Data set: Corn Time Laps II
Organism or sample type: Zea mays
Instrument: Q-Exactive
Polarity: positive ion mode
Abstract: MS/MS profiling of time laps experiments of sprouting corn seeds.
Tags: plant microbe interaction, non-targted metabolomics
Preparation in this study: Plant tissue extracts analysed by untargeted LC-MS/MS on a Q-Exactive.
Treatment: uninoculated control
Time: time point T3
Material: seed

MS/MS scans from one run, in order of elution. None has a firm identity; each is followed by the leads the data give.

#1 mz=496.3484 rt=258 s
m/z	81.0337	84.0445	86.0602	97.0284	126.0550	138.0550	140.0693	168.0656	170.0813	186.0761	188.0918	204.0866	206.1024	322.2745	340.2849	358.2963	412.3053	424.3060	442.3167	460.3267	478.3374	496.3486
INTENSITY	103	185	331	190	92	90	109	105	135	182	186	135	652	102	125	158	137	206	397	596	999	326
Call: Likely formula C24H49NO9 ([M+H]+, ion C24H50NO9+).
Peak assignments: 496.3486 C24H50NO9+ (precursor); 478.3374 C24H48NO8+ loss of H2O; 460.3267 C24H46NO7+ loss of 2 H2O; 442.3167 C24H44NO6+ loss of 3 H2O; 424.3060 C24H42NO5+ loss of H8O4; 412.3053 C23H42NO5+ loss of CH8O4; 358.2963 C20H40NO4+; 206.1024 C8H16NO5+; 204.0866 C8H14NO5+; 188.0918 C8H14NO4+; 186.0761 C8H12NO4+; 170.0813 C8H12NO3+; 168.0656 C8H10NO3+; 138.0550 C7H8NO2+; 126.0550 C6H8NO2+; 97.0284 C5H5O2+; 86.0602 C4H8NO+; 84.0445 C4H6NO+; 81.0337 C5H5O+

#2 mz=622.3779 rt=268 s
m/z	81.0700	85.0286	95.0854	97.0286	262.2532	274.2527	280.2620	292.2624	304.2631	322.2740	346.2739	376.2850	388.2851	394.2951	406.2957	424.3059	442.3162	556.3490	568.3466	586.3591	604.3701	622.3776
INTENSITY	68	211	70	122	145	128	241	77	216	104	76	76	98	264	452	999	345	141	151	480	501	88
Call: Likely formula C30H55NO12 ([M+H]+, ion C30H56NO12+).
Peak assignments: 622.3776 C30H56NO12+ (precursor); 604.3701 C30H54NO11+ loss of H2O; 586.3591 C30H52NO10+ loss of 2 H2O; 568.3466 C30H50NO9+ loss of 3 H2O; 556.3490 C29H50NO9+ loss of CH6O3; 442.3162 C24H44NO6+; 424.3059 C24H42NO5+; 394.2951 C23H40NO4+; 322.2740 C20H36NO2+; 304.2631 C20H34NO+; 292.2624 C19H34NO+; 274.2527 C19H32N+; 262.2532 C18H32N+; 97.0286 C5H5O2+; 95.0854 C7H11+; 85.0286 C4H5O2+; 81.0700 C6H9+

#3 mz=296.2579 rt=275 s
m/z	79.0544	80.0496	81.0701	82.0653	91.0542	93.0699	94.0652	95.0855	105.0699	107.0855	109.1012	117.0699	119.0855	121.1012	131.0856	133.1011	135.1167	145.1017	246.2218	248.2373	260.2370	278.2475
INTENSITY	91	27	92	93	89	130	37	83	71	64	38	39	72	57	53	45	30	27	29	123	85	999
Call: Likely formula C18H33NO2 ([M+H]+, ion C18H34NO2+).
Peak assignments: 278.2475 C18H32NO+ loss of H2O; 260.2370 C18H30N+ loss of 2 H2O; 248.2373 C17H30N+ loss of CH4O2; 133.1011 C10H13+; 131.0856 C10H11+; 121.1012 C9H13+; 119.0855 C9H11+; 107.0855 C8H11+; 105.0699 C8H9+; 95.0855 C7H11+; 93.0699 C7H9+; 91.0542 C7H7+; 82.0653 C5H8N+; 81.0701 C6H9+; 79.0544 C6H7+

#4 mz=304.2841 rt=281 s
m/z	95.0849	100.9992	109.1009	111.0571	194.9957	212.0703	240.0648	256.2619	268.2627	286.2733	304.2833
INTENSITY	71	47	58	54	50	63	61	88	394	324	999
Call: Likely formula C17H37NO3 ([M+H]+, ion C17H38NO3+).
Peak assignments: 304.2833 C17H38NO3+ (precursor); 286.2733 C17H36NO2+ loss of H2O; 268.2627 C17H34NO+ loss of 2 H2O; 109.1009 C8H13+; 95.0849 C7H11+

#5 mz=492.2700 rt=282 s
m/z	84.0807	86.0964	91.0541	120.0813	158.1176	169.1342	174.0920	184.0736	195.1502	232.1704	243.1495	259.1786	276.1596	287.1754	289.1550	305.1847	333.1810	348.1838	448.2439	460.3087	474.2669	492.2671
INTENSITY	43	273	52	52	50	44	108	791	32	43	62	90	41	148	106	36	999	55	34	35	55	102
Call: Formula candidates: C25H38N3O7+, score 0.13. Small ions: 158.1176 C8H16NO2+, 120.0813 C8H10N+, 91.0541 C7H7+, 86.0964 C5H12N+.

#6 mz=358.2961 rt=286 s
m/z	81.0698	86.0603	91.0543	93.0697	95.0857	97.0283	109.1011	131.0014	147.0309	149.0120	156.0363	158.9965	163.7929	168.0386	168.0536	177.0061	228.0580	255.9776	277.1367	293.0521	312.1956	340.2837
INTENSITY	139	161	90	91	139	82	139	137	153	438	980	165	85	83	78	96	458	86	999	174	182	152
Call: Small ions: 109.1011 C8H13+, 95.0857 C7H11+, 93.0697 C7H9+, 91.0543 C7H7+, 86.0603 C4H8NO+, 81.0698 C6H9+.

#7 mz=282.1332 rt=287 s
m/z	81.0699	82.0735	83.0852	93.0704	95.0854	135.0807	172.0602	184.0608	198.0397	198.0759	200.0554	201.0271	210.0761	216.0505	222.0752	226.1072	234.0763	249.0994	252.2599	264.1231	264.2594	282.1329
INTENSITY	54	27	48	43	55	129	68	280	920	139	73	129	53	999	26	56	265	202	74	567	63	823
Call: Ion formula C14H20NO5+; adduct and structure open.
Peak assignments: 282.1329 C14H20NO5+ (precursor); 264.1231 C14H18NO4+ loss of H2O; 249.0994 C13H15NO4+•; 234.0763 C12H12NO4+ loss of C2H8O; 226.1072 C11H16NO4+ loss of C3H4O; 210.0761 C10H12NO4+ loss of C4H8O; 200.0554 C8H10NO5+ loss of C6H10; 198.0759 C9H12NO4+ loss of C5H8O; 198.0397 C8H8NO5+ loss of C6H12; 184.0608 C8H10NO4+ loss of C6H10O; 172.0602 C7H10NO4+; 135.0807 C9H11O+; 95.0854 C7H11+; 93.0704 C7H9+; 83.0852 C6H11+; 81.0699 C6H9+

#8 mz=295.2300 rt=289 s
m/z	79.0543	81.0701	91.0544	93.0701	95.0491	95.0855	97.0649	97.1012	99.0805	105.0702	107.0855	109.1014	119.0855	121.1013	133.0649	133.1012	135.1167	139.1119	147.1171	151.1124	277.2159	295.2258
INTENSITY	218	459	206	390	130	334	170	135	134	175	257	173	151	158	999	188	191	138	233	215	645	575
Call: Small ions: 95.0855 C7H11+, 95.0491 C6H7O+, 93.0701 C7H9+, 91.0544 C7H7+, 81.0701 C6H9+, 79.0543 C6H7+.

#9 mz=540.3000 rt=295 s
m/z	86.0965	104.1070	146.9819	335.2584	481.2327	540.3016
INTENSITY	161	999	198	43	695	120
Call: Small ions: 104.1070 C5H14NO+, 86.0965 C5H12N+.

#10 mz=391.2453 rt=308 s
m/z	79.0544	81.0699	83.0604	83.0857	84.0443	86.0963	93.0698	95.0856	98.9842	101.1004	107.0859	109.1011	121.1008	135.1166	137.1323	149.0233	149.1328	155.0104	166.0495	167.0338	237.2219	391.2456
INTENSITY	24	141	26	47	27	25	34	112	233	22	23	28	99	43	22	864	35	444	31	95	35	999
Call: Best ion formula, uncertain: C21H36NaO5+. This scan alone may not settle the call.
Peak assignments: 391.2456 C21H36NaO5+ (precursor); 237.2219 C16H29O+; 167.0338 C8H7O4+; 149.1328 C11H17+; 149.0233 C8H5O3+; 135.1166 C10H15+; 121.1008 C9H13+; 95.0856 C7H11+; 83.0857 C6H11+; 81.0699 C6H9+

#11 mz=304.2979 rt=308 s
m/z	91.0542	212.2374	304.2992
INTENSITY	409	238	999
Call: Benzododecinium, CCCCCCCCCCCC[N+](C)(C)Cc1ccccc1 or a close isomer (C21H38N, [M]+). Likely class: Benzene and substituted derivatives.
Peak assignments: 304.2992 C21H38N+ (precursor); 212.2374 C14H30N+ loss of C7H8; 91.0542 C7H7+
Possible structures for C21H38N [M]+ (probability): Benzododecinium, CCCCCCCCCCCC[N+](C)(C)Cc1ccccc1, p=0.97; something else, p=0.03

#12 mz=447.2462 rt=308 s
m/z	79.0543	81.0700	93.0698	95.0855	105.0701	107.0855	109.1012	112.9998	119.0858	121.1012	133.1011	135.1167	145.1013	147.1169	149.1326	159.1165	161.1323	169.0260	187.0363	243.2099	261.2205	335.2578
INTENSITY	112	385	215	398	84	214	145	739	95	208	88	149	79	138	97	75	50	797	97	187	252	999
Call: Small ions: 161.1323 C12H17+, 159.1165 C12H15+, 149.1326 C11H17+, 147.1169 C11H15+, 145.1013 C11H13+, 135.1167 C10H15+, 133.1011 C10H13+, 121.1012 C9H13+, 119.0858 C9H11+, 109.1012 C8H13+, 107.0855 C8H11+, 105.0701 C8H9+, 95.0855 C7H11+, 93.0698 C7H9+, 81.0700 C6H9+, 79.0543 C6H7+.

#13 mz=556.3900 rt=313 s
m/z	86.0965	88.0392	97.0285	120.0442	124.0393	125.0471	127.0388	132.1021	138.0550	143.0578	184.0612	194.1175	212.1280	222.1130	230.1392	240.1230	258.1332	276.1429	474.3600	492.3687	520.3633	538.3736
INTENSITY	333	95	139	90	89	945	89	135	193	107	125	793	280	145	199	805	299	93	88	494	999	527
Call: Small ions: 138.0550 C7H8NO2+, 132.1021 C6H14NO2+, 124.0393 C6H6NO2+, 97.0285 C5H5O2+, 88.0392 C3H6NO2+, 86.0965 C5H12N+.

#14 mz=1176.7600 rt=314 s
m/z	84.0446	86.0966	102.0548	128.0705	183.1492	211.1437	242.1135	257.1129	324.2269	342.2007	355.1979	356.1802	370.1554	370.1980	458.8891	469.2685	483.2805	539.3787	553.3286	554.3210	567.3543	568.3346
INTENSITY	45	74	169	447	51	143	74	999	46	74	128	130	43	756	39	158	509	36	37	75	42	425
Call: Small ions: 102.0548 C4H8NO2+, 86.0966 C5H12N+.

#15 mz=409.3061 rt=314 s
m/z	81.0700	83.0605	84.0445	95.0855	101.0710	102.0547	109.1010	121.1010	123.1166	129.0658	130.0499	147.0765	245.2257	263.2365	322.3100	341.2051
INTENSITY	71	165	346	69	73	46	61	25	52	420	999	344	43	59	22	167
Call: A weak lead: FA 18:2 amide of glutamine, C23H40N2O4, [M+H]+.
Peak assignments: 263.2365 C18H31O+; 245.2257 C18H29+; 147.0765 C5H11N2O3+; 130.0499 C5H8NO3+; 129.0658 C5H9N2O2+; 123.1166 C9H15+; 109.1010 C8H13+; 102.0547 C4H8NO2+; 101.0710 C4H9N2O+; 95.0855 C7H11+; 84.0445 C4H6NO+; 83.0605 C4H7N2+; 81.0700 C6H9+
